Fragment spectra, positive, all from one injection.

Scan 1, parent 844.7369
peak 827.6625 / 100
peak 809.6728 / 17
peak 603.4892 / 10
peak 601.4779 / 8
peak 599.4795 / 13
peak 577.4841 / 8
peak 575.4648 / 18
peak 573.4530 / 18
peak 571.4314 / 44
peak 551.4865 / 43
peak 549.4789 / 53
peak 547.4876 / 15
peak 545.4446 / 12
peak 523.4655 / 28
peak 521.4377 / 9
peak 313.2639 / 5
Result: Ion formula probably C53H98NO6+. Some main peaks are unassigned, so the spectrum may be mixed. Observed at 26.8 min.

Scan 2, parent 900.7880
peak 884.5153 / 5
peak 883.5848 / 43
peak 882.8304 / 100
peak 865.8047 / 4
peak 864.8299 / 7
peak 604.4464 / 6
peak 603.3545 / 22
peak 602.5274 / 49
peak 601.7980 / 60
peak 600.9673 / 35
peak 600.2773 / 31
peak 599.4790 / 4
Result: Ion formula probably C57H104NO6+. The selected precursor is its M+2 isotope peak. Observed at 27.1 min.

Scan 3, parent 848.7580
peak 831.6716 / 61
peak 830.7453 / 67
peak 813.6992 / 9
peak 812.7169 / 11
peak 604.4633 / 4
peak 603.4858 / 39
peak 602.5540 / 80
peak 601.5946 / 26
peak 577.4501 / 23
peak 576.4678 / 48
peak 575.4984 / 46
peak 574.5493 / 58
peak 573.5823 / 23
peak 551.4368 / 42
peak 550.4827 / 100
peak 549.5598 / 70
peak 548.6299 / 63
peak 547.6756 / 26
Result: Ion formula probably C53H100NO6+. The selected precursor is its M+2 isotope peak. Observed at 27.0 min.

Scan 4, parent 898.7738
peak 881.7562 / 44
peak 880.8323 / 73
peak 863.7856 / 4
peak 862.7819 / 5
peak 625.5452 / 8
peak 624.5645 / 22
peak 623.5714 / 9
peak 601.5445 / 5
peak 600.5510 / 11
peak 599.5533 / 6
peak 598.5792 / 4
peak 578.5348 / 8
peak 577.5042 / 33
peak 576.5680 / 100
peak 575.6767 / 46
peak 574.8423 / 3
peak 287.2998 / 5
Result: Ion formula C57H102NO6+; adduct and structure open. The selected precursor is its M+2 isotope peak. Observed at 27.0 min.

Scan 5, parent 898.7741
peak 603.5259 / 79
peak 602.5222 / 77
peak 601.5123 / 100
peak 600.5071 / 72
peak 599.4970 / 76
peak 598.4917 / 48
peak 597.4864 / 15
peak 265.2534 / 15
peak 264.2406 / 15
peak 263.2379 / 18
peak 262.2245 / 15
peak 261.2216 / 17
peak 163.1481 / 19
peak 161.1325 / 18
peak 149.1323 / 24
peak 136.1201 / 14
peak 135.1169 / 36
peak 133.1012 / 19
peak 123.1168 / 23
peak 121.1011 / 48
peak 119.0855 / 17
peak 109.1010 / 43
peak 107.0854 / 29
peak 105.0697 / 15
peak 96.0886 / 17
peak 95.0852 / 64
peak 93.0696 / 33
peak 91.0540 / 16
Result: Ion formula C57H102NO6+; adduct and structure open. The selected precursor is its M+2 isotope peak. Observed at 26.8 min.

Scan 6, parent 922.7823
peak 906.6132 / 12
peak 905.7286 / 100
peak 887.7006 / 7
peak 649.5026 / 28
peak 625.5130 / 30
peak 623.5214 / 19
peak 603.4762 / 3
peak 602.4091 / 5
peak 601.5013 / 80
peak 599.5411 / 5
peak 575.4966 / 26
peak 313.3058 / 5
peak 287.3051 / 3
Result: Ion formula C59H104NO6+; adduct and structure open. Observed at 27.0 min.

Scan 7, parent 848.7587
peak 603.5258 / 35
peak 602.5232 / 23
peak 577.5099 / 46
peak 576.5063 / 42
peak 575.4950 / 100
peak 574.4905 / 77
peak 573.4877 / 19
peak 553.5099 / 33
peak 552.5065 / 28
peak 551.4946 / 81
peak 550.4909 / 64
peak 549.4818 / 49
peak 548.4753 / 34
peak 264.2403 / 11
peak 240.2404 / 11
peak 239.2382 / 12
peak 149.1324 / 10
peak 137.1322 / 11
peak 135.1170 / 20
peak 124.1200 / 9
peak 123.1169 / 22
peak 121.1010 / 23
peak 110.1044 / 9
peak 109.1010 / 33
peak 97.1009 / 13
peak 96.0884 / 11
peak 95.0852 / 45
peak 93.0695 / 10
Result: Ion formula probably C53H100NO6+. The selected precursor is its M+2 isotope peak. Observed at 27.2 min.

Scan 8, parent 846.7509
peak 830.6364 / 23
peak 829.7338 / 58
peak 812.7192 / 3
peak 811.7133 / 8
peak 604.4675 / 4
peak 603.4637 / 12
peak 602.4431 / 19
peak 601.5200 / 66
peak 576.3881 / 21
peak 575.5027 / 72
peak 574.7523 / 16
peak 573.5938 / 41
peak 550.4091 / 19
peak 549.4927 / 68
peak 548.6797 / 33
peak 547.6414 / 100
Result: Ion formula C53H100NO6+; adduct and structure open. Observed at 27.0 min.

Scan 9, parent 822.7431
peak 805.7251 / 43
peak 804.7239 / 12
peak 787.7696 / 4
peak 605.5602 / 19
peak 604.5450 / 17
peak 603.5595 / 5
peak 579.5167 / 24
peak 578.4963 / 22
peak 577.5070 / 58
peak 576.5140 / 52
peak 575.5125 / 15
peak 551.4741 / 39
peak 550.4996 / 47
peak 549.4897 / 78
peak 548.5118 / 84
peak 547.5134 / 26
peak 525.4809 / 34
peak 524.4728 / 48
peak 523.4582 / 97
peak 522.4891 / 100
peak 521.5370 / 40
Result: Ion formula probably C51H98NO6+. The selected precursor is its M+2 isotope peak. Observed at 27.0 min.

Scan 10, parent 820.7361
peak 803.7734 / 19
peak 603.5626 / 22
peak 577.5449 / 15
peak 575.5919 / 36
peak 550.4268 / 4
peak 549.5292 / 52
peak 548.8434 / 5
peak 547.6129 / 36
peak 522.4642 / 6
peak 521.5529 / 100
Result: Ion formula C51H98NO6+; adduct and structure open. A better scan would help confirm this. Observed at 27.0 min.

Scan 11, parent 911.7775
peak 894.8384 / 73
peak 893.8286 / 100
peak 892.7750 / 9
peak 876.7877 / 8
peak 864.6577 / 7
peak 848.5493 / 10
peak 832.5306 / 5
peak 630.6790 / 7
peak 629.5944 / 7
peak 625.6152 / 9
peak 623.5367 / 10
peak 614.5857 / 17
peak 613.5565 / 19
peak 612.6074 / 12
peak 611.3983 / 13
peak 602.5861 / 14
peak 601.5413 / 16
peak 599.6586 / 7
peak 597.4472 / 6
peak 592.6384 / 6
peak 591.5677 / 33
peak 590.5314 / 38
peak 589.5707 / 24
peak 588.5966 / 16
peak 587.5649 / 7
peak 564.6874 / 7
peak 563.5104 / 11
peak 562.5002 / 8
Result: Ion formula probably C57H103N2O6+. Another ion of the same compound would help confirm this. Observed at 26.9 min.

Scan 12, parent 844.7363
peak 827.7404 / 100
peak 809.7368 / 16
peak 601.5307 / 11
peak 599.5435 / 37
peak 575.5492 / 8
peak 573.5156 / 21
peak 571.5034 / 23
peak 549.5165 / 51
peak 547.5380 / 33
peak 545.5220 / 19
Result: Ion formula probably C53H98NO6+. Observed at 26.7 min.

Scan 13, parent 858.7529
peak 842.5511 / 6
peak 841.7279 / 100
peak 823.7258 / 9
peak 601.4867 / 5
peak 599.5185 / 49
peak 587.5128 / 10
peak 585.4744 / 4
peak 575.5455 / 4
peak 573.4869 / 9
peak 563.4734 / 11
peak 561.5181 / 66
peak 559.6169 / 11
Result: Ion formula probably C54H100NO6+. Observed at 26.9 min.

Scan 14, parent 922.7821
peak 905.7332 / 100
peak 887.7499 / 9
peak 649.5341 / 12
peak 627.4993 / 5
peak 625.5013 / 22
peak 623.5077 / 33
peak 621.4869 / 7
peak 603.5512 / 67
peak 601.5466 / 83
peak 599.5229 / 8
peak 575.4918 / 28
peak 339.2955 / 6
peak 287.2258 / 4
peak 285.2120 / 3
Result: Ion formula C59H104NO6+; adduct and structure open. Observed at 27.1 min.

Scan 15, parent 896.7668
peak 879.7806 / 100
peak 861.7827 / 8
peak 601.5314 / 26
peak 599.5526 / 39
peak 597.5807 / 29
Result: Ion formula probably C57H102NO6+. Some main peaks are unassigned, so the spectrum may be mixed. Observed at 26.8 min.

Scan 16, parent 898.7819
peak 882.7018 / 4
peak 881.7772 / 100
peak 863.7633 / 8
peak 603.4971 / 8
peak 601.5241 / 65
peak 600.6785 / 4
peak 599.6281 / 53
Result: Ion formula C57H104NO6+; adduct and structure open. A better scan would help confirm this. Observed at 27.1 min.

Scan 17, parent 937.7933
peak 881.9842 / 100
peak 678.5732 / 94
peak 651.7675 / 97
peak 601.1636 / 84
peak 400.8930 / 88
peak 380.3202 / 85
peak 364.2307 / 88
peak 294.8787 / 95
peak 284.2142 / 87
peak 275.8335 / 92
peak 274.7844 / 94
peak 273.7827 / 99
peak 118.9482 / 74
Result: Ion formula probably C59H105N2O6+. Another ion of the same compound would help confirm this. Observed at 26.7 min.

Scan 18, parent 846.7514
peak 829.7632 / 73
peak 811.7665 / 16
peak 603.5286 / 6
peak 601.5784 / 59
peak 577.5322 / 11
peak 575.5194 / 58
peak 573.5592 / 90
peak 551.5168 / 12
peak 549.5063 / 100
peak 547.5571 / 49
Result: Ion formula C53H100NO6+; adduct and structure open. A better scan would help confirm this. Observed at 27.1 min.

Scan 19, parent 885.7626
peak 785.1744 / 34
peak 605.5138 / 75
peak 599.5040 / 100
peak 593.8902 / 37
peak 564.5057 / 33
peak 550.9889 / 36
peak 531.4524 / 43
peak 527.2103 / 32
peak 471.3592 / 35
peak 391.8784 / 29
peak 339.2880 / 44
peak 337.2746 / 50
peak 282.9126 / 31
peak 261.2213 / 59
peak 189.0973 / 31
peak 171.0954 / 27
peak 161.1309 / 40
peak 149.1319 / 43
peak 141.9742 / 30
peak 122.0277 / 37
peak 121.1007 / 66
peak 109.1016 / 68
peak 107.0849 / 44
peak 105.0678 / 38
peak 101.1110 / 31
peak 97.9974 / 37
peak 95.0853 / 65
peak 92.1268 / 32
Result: Ion formula probably C55H101N2O6+. Another ion of the same compound would help confirm this. Observed at 26.7 min.
Assigned peaks: 95.0853 C7H11+ | 107.0849 C8H11+ | 109.1016 C8H13+ | 121.1007 C9H13+ | 149.1319 C11H17+ | 261.2213 C18H29O+ | 337.2746 C21H37O3+ | 339.2880 C21H39O3+ | 471.3592 C29H47N2O3+ | 531.4524 C33H59N2O3+ | 599.5040 C39H67O4+ | 605.5138 C38H69O5+

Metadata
Species: Homo sapiens
Sample: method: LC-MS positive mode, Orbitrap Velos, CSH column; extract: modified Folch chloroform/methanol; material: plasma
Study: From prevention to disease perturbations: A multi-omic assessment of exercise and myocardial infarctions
